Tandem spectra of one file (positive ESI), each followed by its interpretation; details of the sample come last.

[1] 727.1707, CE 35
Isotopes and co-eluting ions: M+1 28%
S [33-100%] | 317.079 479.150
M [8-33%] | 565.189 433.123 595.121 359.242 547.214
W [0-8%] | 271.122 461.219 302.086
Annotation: Ranked ion formulas (unconfirmed): C25H36N4O19P+ (97% of fragment height). It comes off at 2279 s.

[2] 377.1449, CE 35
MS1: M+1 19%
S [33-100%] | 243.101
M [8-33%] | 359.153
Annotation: Tentatively Riboflavin, Cc1cc2nc3c(=O)[nH]c(=O)nc-3n(CC(O)C(O)C(O)CO)c2cc1C (C17H20N4O6, [M+H]+). A better scan would help confirm this. Confidence 0.60. It comes off at 2279 s.
Possible structures for C17H20N4O6 [M+H]+ (probability): Riboflavin, Cc1cc2nc3c(=O)[nH]c(=O)nc-3n(CC(O)C(O)C(O)CO)c2cc1C, p=60%; not listed, p=40%

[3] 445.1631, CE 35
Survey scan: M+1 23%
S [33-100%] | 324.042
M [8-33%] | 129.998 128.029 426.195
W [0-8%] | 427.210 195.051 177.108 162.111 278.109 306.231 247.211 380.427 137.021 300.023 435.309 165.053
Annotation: No annotation. It comes off at 2282 s.

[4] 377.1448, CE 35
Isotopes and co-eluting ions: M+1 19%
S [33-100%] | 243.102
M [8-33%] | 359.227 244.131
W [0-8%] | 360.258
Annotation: Tentatively Riboflavin, Cc1cc2nc3c(=O)[nH]c(=O)nc-3n(CC(O)C(O)C(O)CO)c2cc1C (C17H20N4O6, [M+H]+). A better scan would help confirm this. Confidence 0.60. It comes off at 2283 s.
Fragment ions: 243.102 C15H15O3+
Possible structures for C17H20N4O6 [M+H]+ (probability): Riboflavin, Cc1cc2nc3c(=O)[nH]c(=O)nc-3n(CC(O)C(O)C(O)CO)c2cc1C, p=60%; not listed, p=40%

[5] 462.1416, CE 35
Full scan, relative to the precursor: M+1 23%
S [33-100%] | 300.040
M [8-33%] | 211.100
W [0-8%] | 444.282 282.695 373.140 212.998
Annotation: Ranked ion formulas (unconfirmed): C21H25N3O7P+ (75% of fragment height). It comes off at 2315 s.

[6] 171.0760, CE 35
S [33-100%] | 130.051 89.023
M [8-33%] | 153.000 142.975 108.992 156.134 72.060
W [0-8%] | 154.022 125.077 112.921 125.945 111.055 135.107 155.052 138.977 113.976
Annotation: Best ion formula, uncertain: C7H11N2O3+. Confidence 0.69. It comes off at 2316 s.
Fragment ions: 130.051 C5H8NO3+ (C2H3N lost); 89.023 C3H5O3+ (C4H6N2 lost)

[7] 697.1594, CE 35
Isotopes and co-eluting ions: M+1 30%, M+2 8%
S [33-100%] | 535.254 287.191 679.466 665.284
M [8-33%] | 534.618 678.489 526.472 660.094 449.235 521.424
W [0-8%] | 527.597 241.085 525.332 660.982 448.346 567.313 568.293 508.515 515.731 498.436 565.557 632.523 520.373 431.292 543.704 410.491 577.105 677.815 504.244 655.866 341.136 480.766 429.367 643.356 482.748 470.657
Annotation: Best ion formula, uncertain: C30H33O19+. A better scan would help confirm this. Much of the strong signal is not assigned to this ion. It comes off at 2321 s.

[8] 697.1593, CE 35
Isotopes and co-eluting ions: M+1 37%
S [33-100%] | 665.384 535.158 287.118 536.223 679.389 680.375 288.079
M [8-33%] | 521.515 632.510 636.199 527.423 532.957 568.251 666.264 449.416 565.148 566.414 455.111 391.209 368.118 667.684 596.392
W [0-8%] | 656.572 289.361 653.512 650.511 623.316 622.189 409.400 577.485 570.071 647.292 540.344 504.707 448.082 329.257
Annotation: Best ion formula, uncertain: C30H33O19+. A better scan would help confirm this. Much of the strong signal is not assigned to this ion. It comes off at 2323 s.

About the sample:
Listed for the study as a whole: Petroselinum crispum, blank sample
Mass spectrometer: LTQ-FT (Thermo Fisher Scientific)
This injection: tissue: root; cultivar: Paramount; treatment: cultivation shelf grown; organism: Petroselinum crispum
Data set: LC-MS analysis of parsley
Accession: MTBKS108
